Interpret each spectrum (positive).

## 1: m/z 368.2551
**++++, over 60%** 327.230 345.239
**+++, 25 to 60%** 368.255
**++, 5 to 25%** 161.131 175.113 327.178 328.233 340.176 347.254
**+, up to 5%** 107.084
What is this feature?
Tentative composition C22H35NNaO2+. Another ion of the same compound would help confirm this. Confidence 0.68. RT = 447 s.
Peaks: m/z 368.255 precursor; m/z 175.113 C12H15O+

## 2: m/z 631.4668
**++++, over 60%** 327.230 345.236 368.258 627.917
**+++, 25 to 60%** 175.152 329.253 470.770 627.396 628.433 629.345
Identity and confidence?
Tentative composition C40H64NaO4+. This scan alone may not settle the call. Some main peaks are unassigned, so the spectrum may be mixed. RT = 448 s

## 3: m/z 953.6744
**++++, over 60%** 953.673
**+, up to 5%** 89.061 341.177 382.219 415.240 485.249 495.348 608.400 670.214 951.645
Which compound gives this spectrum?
By mass alone: 89.061 C4H9O2+. Often a marker: 89.061 (polyethylene glycol unit); isomers are possible. RT = 451 s

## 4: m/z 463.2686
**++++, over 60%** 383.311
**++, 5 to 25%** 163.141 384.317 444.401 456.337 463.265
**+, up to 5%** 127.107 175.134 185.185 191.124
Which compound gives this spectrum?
Tentative composition C21H44NaO7S+. Confidence 0.58. RT = 453 s.
Structure candidates for C21H44O7S [M+Na]+, most likely first: 2-[2-(2-pentadecoxyethoxy)ethoxy]ethyl hydrogen sulfate, CCCCCCCCCCCCCCCOCCOCCOCCOS(=O)(=O)O 0.40; none of these 0.60
Peaks: m/z 463.265 precursor; m/z 383.311 C21H44NaO4+ loss of SO3; m/z 175.134 C9H19O3+

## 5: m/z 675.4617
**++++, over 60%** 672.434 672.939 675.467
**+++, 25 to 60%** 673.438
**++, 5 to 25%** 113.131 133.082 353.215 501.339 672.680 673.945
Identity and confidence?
Tentative composition C34H68NaO11+. Some main peaks are unassigned, so the spectrum may be mixed. RT = 455 s

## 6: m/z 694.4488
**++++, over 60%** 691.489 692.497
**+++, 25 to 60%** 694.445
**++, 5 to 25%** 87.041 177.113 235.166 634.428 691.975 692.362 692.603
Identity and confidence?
Losses from the precursor: C2H4O2 to 634.428. RT = 456 s

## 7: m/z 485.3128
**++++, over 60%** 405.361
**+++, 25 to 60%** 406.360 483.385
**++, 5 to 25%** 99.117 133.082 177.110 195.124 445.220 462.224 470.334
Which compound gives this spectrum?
Likely formula C23H48O8S ([M+H]+, ion C23H49O8S+). Class: Organic sulfuric acids and derivatives. This scan alone may not settle the call. Confidence 0.89. RT = 458 s.
Structure candidates for C23H48O8S [M+H]+, most likely first: CCCCCCCCCCCCCCCOCCOCCOCCOCCOS(=O)(=O)O 0.42; none of these 0.58
Peaks: m/z 405.361 C23H49O5+ loss of SO3; m/z 195.124 C8H19O5+; m/z 177.110 C8H17O4+; m/z 99.117 C7H15+

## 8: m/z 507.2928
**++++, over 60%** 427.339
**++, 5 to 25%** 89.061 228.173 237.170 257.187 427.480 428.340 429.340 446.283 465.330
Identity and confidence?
Tentative composition C23H48NaO8S+. Another ion of the same compound would help confirm this. Confidence 0.62. RT = 460 s.
Peaks: m/z 427.339 C23H48NaO5+ loss of SO3; m/z 237.170 C11H25O5+; m/z 89.061 C4H9O2+

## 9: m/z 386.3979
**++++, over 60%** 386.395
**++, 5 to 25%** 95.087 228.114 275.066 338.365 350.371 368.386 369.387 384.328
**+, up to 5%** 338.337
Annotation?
Tentative composition C24H52NO2+. RT = 461 s

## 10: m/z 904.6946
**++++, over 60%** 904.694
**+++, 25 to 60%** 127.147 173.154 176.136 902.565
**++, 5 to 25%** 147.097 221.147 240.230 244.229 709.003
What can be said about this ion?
Tentative composition C46H98NO15+. Another ion of the same compound would help confirm this. RT = 478 s

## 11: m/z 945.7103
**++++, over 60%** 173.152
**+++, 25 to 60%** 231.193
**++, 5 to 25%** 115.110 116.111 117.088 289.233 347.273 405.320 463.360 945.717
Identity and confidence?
Tentative composition C49H101O16+. Class: Organooxygen compounds. Confidence 0.53. RT = 487 s.
Structure candidates for C49H100O16 [M+H]+, most likely first: CCCCOC(C)COC(C)COC(C)COC(C)COC(C)COC(C)COC(C)COC(C)COC(C)COC(C)COC(C)COC(C)COC(C)COC(C)COC(C)CO 0.11; CCCCOCC(C)OCC(C)OCC(C)OCC(C)OCC(C)OCC(C)OCC(C)OCC(C)OCC(C)OCC(C)OCC(C)OCC(C)OCC(C)OCC(C)OCC(C)O (in silico) 0.07; CC(C)COC(C)COC(C)COC(C)COC(C)COC(C)COC(C)COC(C)COC(C)COC(C)COC(C)COC(C)COC(C)COC(C)COC(C)COC(C)CO 0.06; none of these 0.76
Peaks: m/z 945.717 precursor; m/z 405.320 C22H45O6+; m/z 347.273 C26H35+; m/z 231.193 C13H27O3+; m/z 173.152 C10H21O2+

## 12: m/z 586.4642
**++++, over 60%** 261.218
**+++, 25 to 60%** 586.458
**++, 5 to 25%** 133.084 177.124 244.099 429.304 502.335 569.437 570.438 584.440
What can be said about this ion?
Ranked ion formulas (unconfirmed): C35H60N3O4+, score 0.10. Losses from the precursor: NH3 to 569.437. RT = 490 s

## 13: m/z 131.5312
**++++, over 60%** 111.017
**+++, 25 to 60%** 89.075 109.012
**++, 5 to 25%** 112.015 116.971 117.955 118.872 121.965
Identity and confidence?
Reads as inorganic or metal-containing ion. This scan alone may not settle the call. Confidence 0.66. RT = 578 s

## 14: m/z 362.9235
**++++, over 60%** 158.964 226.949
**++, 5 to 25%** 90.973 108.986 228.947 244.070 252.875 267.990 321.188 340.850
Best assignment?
Reads as inorganic or metal-containing ion. Confidence 0.80. RT = 597 s

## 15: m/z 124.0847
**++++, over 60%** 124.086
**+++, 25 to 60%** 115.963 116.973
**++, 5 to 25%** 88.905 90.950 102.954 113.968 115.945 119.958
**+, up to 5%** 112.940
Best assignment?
Reads as inorganic or metal-containing ion. This scan alone may not settle the call. Confidence 0.65. RT = 599 s

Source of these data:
Sample origin: Homo sapiens
Acquired on: maXis
Preparation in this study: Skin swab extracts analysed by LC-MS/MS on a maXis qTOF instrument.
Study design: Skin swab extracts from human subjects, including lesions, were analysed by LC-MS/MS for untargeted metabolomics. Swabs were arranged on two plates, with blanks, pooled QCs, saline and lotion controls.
Material: skin swab extract
Project: skin swabs
